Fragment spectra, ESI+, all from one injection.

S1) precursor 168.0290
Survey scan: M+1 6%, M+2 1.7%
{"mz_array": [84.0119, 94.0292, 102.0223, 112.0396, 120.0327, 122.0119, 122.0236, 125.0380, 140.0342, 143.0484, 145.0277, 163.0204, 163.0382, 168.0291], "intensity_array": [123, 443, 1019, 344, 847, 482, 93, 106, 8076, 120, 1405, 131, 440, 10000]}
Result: [M+H]+ of C7H5NO4; best candidate, uncertain: 2,6-Pyridinedicarboxylic acid, O=C(O)c1cccc(C(=O)O)n1. Elutes at 761 s. Energy setting: 35.
Assigned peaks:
- 94.0292: C5H4NO+ (C2H2O3 lost)
- 112.0396: C5H6NO2+ (C2O2 lost)
- 140.0342: C6H6NO3+ (CO lost)
- 168.0291: C7H6NO4+ (precursor)
Chance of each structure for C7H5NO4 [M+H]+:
- 2,6-Pyridinedicarboxylic acid, O=C(O)c1cccc(C(=O)O)n1 (0.52)
- 6-formyl-4-oxo-1H-pyridine-2-carboxylic acid, O=Cc1cc(=O)cc(C(=O)O)[nH]1 (0.04)
- 4-formyl-6-oxo-1H-pyridine-2-carboxylic acid, O=Cc1cc(C(=O)O)[nH]c(=O)c1 (0.03)
- not listed (0.41)

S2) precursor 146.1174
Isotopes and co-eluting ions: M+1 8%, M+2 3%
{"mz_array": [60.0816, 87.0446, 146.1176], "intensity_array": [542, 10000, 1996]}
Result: [M]+ of C7H16NO2; a weak lead is Acetylcholine, CC(=O)OCC[N+](C)(C)C or something close to it. Likely class: Organonitrogen compounds. Elutes at 763 s. Energy setting: 35.
Assigned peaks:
- 60.0816: C3H10N+ (C4H6O2 lost)
- 87.0446: C4H7O2+ (C3H9N lost)
- 146.1176: C7H16NO2+ (precursor)
Chance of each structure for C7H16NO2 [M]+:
- Acetylcholine, CC(=O)OCC[N+](C)(C)C (0.36)
- Deoxycarnitine, C[N+](C)(C)CCCC(=O)O (0.05)
- not listed (0.59)

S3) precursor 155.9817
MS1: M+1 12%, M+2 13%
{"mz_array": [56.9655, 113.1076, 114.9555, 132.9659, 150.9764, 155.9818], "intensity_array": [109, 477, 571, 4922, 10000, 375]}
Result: Likely inorganic or metal-containing ion. Elutes at 763 s. Energy setting: 35.

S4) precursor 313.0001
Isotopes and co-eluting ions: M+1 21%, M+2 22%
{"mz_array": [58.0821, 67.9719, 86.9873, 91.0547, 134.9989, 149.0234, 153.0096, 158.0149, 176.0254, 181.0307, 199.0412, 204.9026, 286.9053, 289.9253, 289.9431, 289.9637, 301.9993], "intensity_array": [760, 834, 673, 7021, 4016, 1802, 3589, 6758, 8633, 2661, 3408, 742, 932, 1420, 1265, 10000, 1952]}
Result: By mass alone: 149.0234 C8H5O3+, 91.0547 C7H7+. Commonly read as 149.0234 (phthalate), 91.0547 (benzyl or tropylium), though other structures fit. Formula: undetermined. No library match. Elutes at 764 s. Energy setting: 35.

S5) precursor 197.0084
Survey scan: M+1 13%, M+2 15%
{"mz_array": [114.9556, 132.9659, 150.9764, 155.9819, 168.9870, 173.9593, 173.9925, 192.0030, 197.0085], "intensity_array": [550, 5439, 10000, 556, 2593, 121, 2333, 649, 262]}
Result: Likely inorganic or metal-containing ion. Elutes at 764 s. Energy setting: 35.

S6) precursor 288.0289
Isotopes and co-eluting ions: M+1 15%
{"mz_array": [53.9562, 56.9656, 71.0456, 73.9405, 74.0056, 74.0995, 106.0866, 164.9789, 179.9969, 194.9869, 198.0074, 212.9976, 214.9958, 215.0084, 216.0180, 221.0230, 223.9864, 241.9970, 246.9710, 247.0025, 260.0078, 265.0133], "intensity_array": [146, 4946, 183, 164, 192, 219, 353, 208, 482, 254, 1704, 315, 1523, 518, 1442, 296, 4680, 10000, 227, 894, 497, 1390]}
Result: Likely calcium adduct ion: CaC11H10N3O4+. Elutes at 765 s. Energy setting: 35.

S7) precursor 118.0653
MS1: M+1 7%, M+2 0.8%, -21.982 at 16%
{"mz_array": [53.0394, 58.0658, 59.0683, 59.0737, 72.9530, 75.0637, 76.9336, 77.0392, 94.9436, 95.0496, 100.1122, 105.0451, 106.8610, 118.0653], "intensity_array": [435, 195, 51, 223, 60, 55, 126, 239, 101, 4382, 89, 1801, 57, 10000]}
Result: Best ion formula, uncertain: C8H8N+. Elutes at 766 s. Energy setting: 35.

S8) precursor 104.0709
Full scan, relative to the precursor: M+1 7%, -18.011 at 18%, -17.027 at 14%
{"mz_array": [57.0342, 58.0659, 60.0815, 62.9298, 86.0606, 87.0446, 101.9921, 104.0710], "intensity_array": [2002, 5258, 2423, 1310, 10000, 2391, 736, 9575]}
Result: [M+H]+ of C4H9NO2; best candidate, uncertain: gamma-Aminobutyric acid, NCCCC(=O)O. Elutes at 766 s. Energy setting: 35.
Assigned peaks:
- 57.0342: C3H5O+ (CH5NO lost)
- 58.0659: C3H8N+ (CH2O2 lost)
- 60.0815: C3H10N+ (CO2 lost)
- 86.0606: C4H8NO+ (H2O lost)
- 87.0446: C4H7O2+ (NH3 lost)
- 104.0710: C4H10NO2+ (precursor)
Chance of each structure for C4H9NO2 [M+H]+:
- gamma-Aminobutyric acid, NCCCC(=O)O (0.53)
- 3-Aminobutanoic acid, CC(N)CC(=O)O (0.04)
- not listed (0.43)

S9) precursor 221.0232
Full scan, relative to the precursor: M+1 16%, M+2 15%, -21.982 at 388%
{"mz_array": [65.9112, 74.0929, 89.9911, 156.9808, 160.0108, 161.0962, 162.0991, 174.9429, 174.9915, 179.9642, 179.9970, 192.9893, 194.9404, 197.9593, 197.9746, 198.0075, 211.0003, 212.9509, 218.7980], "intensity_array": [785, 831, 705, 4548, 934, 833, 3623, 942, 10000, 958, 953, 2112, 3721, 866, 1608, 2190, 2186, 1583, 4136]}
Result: Likely inorganic or metal-containing ion. Elutes at 767 s. Energy setting: 35.

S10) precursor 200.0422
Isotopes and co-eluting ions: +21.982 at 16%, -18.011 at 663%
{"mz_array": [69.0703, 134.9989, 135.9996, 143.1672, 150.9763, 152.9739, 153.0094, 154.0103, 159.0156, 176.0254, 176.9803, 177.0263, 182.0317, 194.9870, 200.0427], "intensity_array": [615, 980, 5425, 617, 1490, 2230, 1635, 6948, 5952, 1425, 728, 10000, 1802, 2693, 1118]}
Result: Precursor loses H2O to 182.0317. Formula: undetermined. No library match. Elutes at 767 s. Energy setting: 35.

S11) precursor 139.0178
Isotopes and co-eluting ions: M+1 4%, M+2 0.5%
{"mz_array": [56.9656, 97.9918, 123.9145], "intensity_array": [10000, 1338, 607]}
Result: Likely calcium adduct ion: CaC4H7N2O+. This scan alone may not settle the call. Elutes at 767 s. Energy setting: 35.

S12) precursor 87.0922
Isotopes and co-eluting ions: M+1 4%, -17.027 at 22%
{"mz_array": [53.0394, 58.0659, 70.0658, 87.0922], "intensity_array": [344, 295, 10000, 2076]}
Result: Likely formula C4H10N2 ([M+H]+, ion C4H11N2+). Elutes at 768 s. Energy setting: 35.
Assigned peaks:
- 70.0658: C4H8N+ (NH3 lost)
- 87.0922: C4H11N2+ (precursor)
Chance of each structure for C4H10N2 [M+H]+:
- 2-methylprop-1-ene-1,1-diamine, CC(C)=C(N)N (0.11)
- 1-imino-2-methylpropan-2-amine, CC(C)(N)C=N (0.04)
- but-3-ene-1,1-diamine, C=CCC(N)N (0.04)
- 2-(methylideneamino)propan-2-amine, C=NC(C)(C)N (0.04)
- pyrrolidin-3-amine, NC1CCNC1 (0.03)
- not listed (0.74)

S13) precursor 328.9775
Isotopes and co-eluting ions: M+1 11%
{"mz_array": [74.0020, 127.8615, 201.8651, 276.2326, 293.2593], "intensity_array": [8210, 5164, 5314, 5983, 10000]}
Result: Likely inorganic or metal-containing ion. This scan alone may not settle the call. Elutes at 769 s. Energy setting: 35.

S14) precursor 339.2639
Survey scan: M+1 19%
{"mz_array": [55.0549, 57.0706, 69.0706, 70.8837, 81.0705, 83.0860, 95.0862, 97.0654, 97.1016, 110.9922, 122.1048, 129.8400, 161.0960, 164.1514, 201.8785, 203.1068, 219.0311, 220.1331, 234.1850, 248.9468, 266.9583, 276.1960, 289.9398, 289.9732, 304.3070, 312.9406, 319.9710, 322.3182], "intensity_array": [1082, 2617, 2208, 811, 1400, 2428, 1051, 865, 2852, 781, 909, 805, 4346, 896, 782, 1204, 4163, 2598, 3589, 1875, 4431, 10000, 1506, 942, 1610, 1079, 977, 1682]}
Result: Best ion formula, uncertain: C19H35N2O3+. Elutes at 769 s. Energy setting: 35.
Assigned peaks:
- 55.0549: C4H7+
- 57.0706: C4H9+
- 69.0706: C5H9+
- 81.0705: C6H9+
- 83.0860: C6H11+
- 95.0862: C7H11+
- 97.0654: C6H9O+
- 97.1016: C7H13+
- 161.0960: C11H13O+
- 234.1850: C15H24NO+
- 276.1960: C17H26NO2+ (C2H9NO lost)

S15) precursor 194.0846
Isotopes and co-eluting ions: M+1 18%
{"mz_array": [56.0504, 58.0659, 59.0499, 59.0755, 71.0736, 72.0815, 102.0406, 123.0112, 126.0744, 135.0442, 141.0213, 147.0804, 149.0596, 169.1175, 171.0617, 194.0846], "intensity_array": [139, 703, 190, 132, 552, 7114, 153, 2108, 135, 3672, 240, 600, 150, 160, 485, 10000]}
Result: Best ion formula, uncertain: C7H16NO3S+. Elutes at 770 s. Energy setting: 35.
Assigned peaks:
- 58.0659: C3H8N+
- 72.0815: C4H10N+
- 123.0112: C3H7O3S+ (C4H9N lost)
- 194.0846: C7H16NO3S+ (precursor)

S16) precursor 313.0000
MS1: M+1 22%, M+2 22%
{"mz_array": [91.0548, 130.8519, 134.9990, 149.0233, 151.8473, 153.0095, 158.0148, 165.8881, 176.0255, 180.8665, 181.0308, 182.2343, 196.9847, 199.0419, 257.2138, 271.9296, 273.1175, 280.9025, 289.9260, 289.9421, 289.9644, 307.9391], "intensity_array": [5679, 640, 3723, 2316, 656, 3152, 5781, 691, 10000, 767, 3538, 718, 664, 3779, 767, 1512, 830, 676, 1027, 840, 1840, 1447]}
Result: By mass alone: 149.0233 C8H5O3+, 91.0548 C7H7+. Commonly read as 149.0233 (phthalate), 91.0548 (benzyl or tropylium), though other structures fit. Formula: undetermined. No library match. Elutes at 774 s. Energy setting: 35.

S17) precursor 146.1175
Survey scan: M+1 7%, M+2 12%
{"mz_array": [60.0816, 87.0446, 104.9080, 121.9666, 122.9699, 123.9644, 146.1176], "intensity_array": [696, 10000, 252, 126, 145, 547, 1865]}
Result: [M]+ of C7H16NO2; a weak lead is Acetylcholine, CC(=O)OCC[N+](C)(C)C or something close to it. Elutes at 775 s. Energy setting: 35.
Assigned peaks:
- 60.0816: C3H10N+ (C4H6O2 lost)
- 87.0446: C4H7O2+ (C3H9N lost)
- 146.1176: C7H16NO2+ (precursor)
Chance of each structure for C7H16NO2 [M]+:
- Acetylcholine, CC(=O)OCC[N+](C)(C)C (0.36)
- Deoxycarnitine, C[N+](C)(C)CCCC(=O)O (0.05)
- not listed (0.59)

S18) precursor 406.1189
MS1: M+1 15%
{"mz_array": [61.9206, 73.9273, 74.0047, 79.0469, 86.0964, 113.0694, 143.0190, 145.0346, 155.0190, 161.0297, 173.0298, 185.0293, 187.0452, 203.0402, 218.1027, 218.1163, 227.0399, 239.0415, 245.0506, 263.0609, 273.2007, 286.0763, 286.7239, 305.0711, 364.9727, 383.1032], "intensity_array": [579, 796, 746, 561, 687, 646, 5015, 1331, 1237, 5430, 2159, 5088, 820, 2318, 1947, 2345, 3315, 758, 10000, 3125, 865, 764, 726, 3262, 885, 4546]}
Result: Precursor loses C8H13NO5 to 203.0402. By mass alone: 86.0964 C5H12N+. Formula: undetermined. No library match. Elutes at 777 s. Energy setting: 35.

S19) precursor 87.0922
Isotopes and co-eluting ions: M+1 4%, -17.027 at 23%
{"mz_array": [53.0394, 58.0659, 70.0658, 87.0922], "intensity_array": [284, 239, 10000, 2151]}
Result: Likely formula C4H10N2 ([M+H]+, ion C4H11N2+). Elutes at 779 s. Energy setting: 35.
Assigned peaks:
- 70.0658: C4H8N+ (NH3 lost)
- 87.0922: C4H11N2+ (precursor)
Chance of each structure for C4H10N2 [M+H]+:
- 2-methylprop-1-ene-1,1-diamine, CC(C)=C(N)N (0.11)
- 1-imino-2-methylpropan-2-amine, CC(C)(N)C=N (0.04)
- but-3-ene-1,1-diamine, C=CCC(N)N (0.04)
- 2-(methylideneamino)propan-2-amine, C=NC(C)(C)N (0.04)
- pyrrolidin-3-amine, NC1CCNC1 (0.03)
- not listed (0.74)

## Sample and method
Mass spectrometer: Q Exactive
Study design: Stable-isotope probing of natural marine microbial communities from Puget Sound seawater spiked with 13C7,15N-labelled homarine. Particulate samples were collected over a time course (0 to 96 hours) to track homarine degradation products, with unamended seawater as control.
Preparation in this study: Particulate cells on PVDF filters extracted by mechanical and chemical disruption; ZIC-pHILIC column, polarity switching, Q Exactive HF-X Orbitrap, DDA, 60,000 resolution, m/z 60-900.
Sample metadata: material: standard mix of compounds in water; run type: standard; method: HILIC positive mode DDA; chromatography: HILIC; SeQuant ZIC- pHILIC (150 x 2.1mm,5um)
Dataset: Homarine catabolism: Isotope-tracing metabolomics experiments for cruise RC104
